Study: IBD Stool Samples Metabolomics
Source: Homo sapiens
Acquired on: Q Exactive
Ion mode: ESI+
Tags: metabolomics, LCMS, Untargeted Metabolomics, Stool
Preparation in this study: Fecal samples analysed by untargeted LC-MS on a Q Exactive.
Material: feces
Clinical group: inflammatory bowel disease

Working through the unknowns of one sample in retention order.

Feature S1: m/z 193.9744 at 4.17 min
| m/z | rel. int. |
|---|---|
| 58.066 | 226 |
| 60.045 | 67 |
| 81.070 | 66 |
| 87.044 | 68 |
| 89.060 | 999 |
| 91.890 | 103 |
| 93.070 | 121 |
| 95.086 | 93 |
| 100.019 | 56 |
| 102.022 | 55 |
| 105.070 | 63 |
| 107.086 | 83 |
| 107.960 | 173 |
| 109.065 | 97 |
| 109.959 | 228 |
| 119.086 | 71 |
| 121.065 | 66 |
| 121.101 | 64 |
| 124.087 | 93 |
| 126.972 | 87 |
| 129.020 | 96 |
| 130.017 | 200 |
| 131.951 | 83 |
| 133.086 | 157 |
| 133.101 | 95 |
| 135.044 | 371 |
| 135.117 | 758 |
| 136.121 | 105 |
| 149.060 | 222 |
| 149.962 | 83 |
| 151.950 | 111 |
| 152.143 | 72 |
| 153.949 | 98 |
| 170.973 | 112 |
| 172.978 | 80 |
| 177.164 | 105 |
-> Not annotated.

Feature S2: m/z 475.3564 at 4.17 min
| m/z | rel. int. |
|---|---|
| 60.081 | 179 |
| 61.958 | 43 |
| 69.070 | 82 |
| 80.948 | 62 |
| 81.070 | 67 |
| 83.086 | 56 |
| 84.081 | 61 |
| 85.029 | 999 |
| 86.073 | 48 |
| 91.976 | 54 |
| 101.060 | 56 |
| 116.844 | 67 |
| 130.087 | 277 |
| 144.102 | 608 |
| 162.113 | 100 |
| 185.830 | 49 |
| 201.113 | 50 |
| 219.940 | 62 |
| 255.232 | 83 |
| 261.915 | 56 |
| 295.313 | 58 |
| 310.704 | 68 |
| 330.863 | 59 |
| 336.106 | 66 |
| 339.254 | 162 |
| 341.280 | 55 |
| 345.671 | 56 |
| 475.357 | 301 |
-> Small ions: 162.113 C7H16NO3+, 144.102 C7H14NO2+, 130.087 C6H12NO2+, 101.060 C5H9O2+, 85.029 C4H5O2+, 84.081 C5H10N+, 83.086 C6H11+, 81.070 C6H9+, 69.070 C5H9+, 60.081 C3H10N+. Often a marker: 85.029 (the acylcarnitine marker); isomers are possible. Ranked ion formulas (unconfirmed): C25H51N2O4S+ 0.27.

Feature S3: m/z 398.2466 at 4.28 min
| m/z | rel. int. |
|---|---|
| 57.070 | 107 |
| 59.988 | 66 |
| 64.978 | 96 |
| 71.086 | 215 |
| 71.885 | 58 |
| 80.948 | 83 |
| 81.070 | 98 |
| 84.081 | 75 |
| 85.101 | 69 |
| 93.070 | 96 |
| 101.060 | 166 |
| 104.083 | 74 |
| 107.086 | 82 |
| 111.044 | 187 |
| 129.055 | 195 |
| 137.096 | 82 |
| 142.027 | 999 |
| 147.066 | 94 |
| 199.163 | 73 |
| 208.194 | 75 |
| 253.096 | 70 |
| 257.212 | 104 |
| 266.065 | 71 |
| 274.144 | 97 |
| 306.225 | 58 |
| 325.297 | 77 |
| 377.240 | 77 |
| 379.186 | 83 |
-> Small ions: 147.066 C6H11O4+, 129.055 C6H9O3+, 111.044 C6H7O2+, 107.086 C8H11+, 104.083 C3H10N3O+, 101.060 C5H9O2+, 93.070 C7H9+, 85.101 C6H13+, 84.081 C5H10N+, 81.070 C6H9+, 71.086 C5H11+, 57.070 C4H9+. Ranked ion formulas (unconfirmed): C21H37NO4P+ 0.15.

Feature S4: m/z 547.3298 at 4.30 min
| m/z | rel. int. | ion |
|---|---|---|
| 91.889 | 39 |  |
| 124.076 | 85 | C7H10NO+ |
| 134.097 | 175 | C9H12N+ |
| 135.100 | 32 |  |
| 180.102 | 999 | C10H14NO2+ |
| 181.106 | 60 |  |
| 243.150 | 24 |  |
| 257.165 | 151 | C16H21N2O+ |
| 258.169 | 24 |  |
| 297.160 | 20 |  |
| 303.171 | 326 | C17H23N2O3+ |
| 304.175 | 63 |  |
| 422.244 | 61 | C25H32N3O3+ loss of C7H11NO |
-> Tentative composition C32H43N4O4+. Estimated probability 0.58.

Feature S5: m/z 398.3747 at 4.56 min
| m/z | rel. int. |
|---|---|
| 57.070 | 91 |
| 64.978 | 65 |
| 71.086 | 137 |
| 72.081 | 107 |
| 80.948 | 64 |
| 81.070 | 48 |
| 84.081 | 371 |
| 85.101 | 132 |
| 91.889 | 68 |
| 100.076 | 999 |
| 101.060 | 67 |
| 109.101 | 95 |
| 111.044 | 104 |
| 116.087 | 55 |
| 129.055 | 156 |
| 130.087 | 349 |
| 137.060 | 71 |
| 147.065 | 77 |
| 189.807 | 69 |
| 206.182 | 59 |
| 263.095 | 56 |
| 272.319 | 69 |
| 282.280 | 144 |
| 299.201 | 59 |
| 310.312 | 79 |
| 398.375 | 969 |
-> Small ions: 147.065 C6H11O4+, 130.087 C6H12NO2+, 129.055 C6H9O3+, 111.044 C6H7O2+, 109.101 C8H13+, 101.060 C5H9O2+, 100.076 C5H10NO+, 85.101 C6H13+, 84.081 C5H10N+, 72.081 C4H10N+, 71.086 C5H11+, 57.070 C4H9+. Often a marker: 84.081 (lysine or pipecolate immonium); isomers are possible. Ranked ion formulas (unconfirmed): C23H48N3O2+ 0.49.

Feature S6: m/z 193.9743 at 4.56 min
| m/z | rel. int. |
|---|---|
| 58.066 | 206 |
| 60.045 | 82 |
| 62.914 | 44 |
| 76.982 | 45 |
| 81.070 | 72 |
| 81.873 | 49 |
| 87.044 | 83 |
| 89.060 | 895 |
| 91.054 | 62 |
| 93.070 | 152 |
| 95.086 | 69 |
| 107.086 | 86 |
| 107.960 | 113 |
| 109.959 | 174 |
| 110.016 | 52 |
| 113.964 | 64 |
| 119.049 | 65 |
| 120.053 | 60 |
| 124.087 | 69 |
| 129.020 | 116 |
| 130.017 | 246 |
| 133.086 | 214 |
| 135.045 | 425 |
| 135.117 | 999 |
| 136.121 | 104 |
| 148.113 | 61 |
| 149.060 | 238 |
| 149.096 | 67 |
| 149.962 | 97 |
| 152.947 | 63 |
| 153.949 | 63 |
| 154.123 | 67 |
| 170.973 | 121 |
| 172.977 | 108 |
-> No annotation.

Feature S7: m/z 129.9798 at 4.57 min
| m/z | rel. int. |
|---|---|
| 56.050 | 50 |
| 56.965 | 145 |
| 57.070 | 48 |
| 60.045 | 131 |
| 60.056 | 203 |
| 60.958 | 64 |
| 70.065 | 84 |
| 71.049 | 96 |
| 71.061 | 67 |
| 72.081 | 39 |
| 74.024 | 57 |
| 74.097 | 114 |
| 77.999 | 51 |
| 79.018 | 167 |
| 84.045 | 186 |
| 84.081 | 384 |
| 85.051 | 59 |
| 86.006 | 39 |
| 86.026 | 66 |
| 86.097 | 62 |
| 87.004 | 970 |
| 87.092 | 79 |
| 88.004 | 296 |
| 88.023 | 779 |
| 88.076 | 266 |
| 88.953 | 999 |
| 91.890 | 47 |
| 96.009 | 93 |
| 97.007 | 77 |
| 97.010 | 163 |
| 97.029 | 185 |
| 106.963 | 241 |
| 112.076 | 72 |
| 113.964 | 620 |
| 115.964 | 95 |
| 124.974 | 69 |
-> Unknown.

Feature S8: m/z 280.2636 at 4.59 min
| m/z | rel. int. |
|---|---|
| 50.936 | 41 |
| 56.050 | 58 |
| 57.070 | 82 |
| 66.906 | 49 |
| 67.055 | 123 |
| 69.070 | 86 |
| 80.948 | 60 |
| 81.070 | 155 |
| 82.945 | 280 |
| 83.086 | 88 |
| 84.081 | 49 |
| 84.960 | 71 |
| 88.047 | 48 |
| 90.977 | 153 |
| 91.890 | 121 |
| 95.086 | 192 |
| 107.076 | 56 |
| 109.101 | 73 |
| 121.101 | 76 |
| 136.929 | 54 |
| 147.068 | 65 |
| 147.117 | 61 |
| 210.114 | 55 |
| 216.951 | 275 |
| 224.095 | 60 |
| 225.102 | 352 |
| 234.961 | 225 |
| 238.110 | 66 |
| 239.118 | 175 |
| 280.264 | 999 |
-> Tentative composition C18H34NO+.

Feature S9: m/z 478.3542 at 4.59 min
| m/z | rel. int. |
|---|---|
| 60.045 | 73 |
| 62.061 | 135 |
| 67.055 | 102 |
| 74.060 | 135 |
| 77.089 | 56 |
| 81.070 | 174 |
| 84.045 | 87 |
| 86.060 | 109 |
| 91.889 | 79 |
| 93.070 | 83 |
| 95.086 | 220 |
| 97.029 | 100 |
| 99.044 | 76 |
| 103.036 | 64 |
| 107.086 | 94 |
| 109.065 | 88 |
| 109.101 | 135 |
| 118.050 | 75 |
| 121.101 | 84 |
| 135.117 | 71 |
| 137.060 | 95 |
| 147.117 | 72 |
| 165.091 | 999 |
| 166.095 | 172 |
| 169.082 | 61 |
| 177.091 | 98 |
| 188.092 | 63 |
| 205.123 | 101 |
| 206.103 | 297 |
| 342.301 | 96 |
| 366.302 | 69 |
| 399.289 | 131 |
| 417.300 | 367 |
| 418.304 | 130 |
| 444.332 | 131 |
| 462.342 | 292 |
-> Small ions: 147.117 C11H15+, 137.060 C8H9O2+, 135.117 C10H15+, 121.101 C9H13+, 118.050 C4H8NO3+, 109.101 C8H13+, 109.065 C7H9O+, 107.086 C8H11+, 99.044 C5H7O2+, 97.029 C5H5O2+, 95.086 C7H11+, 93.070 C7H9+, 86.060 C4H8NO+, 84.045 C4H6NO+, 81.070 C6H9+, 74.060 C3H8NO+, 67.055 C5H7+, 62.061 C2H8NO+, 60.045 C2H6NO+. Ranked ion formulas (unconfirmed): C28H48NO5+ 0.44.

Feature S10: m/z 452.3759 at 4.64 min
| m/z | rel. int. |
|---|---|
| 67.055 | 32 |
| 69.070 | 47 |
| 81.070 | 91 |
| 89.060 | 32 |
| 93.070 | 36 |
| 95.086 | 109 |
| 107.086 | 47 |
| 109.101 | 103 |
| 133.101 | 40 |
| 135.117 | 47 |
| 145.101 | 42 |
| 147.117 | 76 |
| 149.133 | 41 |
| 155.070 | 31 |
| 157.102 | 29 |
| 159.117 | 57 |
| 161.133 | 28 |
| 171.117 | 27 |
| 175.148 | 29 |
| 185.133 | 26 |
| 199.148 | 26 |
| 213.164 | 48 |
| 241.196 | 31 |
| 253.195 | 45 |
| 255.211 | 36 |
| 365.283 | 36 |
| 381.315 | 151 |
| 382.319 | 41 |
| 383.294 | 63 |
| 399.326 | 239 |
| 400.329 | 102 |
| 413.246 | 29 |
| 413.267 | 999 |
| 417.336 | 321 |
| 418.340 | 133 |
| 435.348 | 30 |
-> Tentative composition C27H50NO4+. Much of the strong signal is not assigned to this ion.

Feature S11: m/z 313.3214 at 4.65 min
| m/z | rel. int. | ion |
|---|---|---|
| 81.070 | 21 |  |
| 86.097 | 29 |  |
| 95.086 | 27 |  |
| 268.264 | 999 | C17H34NO+ loss of C2H7N |
| 269.267 | 194 |  |
| 313.322 | 706 | C19H41N2O+ (precursor) |
-> Likely N-[3-(dimethylamino)propyl]tetradecanamide, CCCCCCCCCCCCCC(=O)NCCCN(C)C or a close isomer (C19H40N2O, [M+H]+). Likely class: Fatty Acyls. Estimated probability 0.80.
Ranked candidates for C19H40N2O [M+H]+: N-[3-(dimethylamino)propyl]tetradecanamide, CCCCCCCCCCCCCC(=O)NCCCN(C)C, p=80%; other, p=20%

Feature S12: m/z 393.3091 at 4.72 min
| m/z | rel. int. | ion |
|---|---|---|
| 57.070 | 16 |  |
| 71.086 | 27 | C5H11+ |
| 95.086 | 14 |  |
| 96.044 | 74 | C5H6NO+ |
| 126.053 | 532 | C4H9NNaO2+ |
| 127.056 | 28 |  |
| 145.102 | 12 |  |
| 149.024 | 100 |  |
| 150.027 | 49 |  |
| 268.264 | 252 | C17H34NO+ loss of C4H8NNaO2 |
| 269.267 | 47 |  |
| 290.246 | 400 | C17H33NNaO+ loss of C4H9NO2 |
| 291.249 | 81 |  |
| 310.262 | 25 |  |
| 321.290 | 24 | C20H37N2O+ loss of CH5NaO2 |
| 335.303 | 491 | C19H40N2NaO+ loss of C2H2O2 |
| 336.307 | 113 |  |
| 393.309 | 999 | C21H42N2NaO3+ (precursor) |
-> Likely Myristamidopropyl betaine, CCCCCCCCCCCCCC(=O)NCCC[N+](C)(C)CC(=O)[O-] or a close isomer (C21H42N2O3, [M+Na]+). Likely class: Carboxylic acids and derivatives. Estimated probability 0.71.
Ranked candidates for C21H42N2O3 [M+Na]+: Myristamidopropyl betaine, CCCCCCCCCCCCCC(=O)NCCC[N+](C)(C)CC(=O)[O-], p=71%; other, p=29%

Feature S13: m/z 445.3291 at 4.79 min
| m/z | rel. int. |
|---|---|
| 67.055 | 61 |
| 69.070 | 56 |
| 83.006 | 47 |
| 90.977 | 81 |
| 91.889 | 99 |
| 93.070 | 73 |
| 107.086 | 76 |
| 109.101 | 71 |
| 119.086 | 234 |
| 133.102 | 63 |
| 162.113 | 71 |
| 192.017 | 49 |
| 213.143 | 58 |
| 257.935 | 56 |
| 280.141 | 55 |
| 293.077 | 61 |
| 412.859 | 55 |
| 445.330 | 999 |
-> Small ions: 162.113 C7H16NO3+, 133.102 C10H13+, 119.086 C9H11+, 109.101 C8H13+, 107.086 C8H11+, 93.070 C7H9+, 69.070 C5H9+, 67.055 C5H7+.

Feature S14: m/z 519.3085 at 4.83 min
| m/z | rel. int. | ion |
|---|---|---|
| 56.050 | 57 | C3H6N+ |
| 60.088 | 38 |  |
| 63.063 | 37 |  |
| 67.055 | 69 | C5H7+ |
| 69.070 | 43 | C5H9+ |
| 81.070 | 76 | C6H9+ |
| 82.065 | 80 | C5H8N+ |
| 91.890 | 58 |  |
| 95.086 | 153 | C7H11+ |
| 121.101 | 46 | C9H13+ |
| 145.084 | 51 |  |
| 202.018 | 143 | C7H8NO4S+ |
| 252.269 | 285 | C17H34N+ |
| 264.269 | 999 | C18H34N+ |
| 265.272 | 135 |  |
| 282.281 | 98 | C18H36NO+ |
| 286.043 | 44 |  |
| 304.209 | 44 |  |
| 336.185 | 54 | C15H30NO5S+ loss of C10H17NO2 |
| 426.913 | 48 |  |
-> Tentative composition C25H47N2O7S+. Estimated probability 0.57.

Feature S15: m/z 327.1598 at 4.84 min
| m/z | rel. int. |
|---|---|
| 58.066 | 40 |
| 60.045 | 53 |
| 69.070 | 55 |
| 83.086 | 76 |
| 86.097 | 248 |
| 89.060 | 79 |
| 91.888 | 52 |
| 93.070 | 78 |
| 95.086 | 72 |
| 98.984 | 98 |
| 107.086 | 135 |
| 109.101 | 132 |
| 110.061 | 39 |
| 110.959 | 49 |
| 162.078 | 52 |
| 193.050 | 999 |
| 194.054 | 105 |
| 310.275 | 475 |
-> Small ions: 109.101 C8H13+, 107.086 C8H11+, 95.086 C7H11+, 93.070 C7H9+, 89.060 C4H9O2+, 86.097 C5H12N+, 83.086 C6H11+, 69.070 C5H9+, 60.045 C2H6NO+. Often a marker: 86.097 (leucine or isoleucine immonium); isomers are possible.

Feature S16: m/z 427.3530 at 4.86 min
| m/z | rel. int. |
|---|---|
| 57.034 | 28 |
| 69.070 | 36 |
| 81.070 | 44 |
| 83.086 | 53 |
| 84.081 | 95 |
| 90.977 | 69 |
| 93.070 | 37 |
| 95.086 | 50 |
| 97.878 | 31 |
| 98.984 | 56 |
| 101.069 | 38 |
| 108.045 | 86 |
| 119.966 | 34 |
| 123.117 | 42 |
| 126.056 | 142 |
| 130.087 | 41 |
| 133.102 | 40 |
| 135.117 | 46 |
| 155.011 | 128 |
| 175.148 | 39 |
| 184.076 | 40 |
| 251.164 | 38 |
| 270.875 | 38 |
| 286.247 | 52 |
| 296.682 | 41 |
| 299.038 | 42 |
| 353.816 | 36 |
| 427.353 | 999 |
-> Small ions: 135.117 C10H15+, 133.102 C10H13+, 130.087 C6H12NO2+, 126.056 C6H8NO2+, 123.117 C9H15+, 108.045 C6H6NO+, 95.086 C7H11+, 93.070 C7H9+, 84.081 C5H10N+, 83.086 C6H11+, 81.070 C6H9+, 69.070 C5H9+, 57.034 C3H5O+. Often a marker: 84.081 (lysine or pipecolate immonium); isomers are possible.
